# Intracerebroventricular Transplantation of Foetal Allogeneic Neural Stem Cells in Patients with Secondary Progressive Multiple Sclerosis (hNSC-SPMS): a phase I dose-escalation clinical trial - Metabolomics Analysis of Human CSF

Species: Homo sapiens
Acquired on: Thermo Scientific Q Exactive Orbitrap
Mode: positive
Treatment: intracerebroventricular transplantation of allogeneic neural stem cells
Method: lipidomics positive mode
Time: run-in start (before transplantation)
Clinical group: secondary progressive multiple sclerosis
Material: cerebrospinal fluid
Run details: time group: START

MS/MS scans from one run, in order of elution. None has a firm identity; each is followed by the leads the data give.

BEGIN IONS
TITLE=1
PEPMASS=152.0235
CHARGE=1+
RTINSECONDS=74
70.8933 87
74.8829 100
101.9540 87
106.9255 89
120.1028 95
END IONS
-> Likely inorganic or metal-containing ion. Estimated probability 0.65.

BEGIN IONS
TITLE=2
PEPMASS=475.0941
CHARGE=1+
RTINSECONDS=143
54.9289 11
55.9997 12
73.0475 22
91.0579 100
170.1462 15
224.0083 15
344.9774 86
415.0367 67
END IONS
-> Tentative formulas, best first: C29H21FKOS+ (76% of fragment height).

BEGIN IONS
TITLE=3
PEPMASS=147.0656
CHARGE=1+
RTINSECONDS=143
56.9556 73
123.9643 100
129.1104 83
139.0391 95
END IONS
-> Tentative composition C6H11O4+. Some main peaks are unassigned, so the spectrum may be mixed.

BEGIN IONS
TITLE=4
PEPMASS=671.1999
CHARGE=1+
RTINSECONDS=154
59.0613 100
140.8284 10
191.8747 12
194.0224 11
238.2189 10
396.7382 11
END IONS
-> Tentative formulas, best first: C33H36ClN2O11+ (51% of fragment height).

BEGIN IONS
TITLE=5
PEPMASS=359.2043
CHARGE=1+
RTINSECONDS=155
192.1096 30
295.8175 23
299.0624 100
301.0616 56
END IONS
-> Tentative composition C21H28NO4+. What was isolated is the M+1 isotope of that ion. The spectrum may be mixed.

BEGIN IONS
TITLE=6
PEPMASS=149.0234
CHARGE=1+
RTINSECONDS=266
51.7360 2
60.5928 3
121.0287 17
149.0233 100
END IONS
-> Composition C8H5O3+; not identified further. A better scan would help confirm this. Estimated probability 0.97.
Peak formulas, by exact mass: m/z 121.0287 C7H5O2+ | m/z 149.0233 precursor
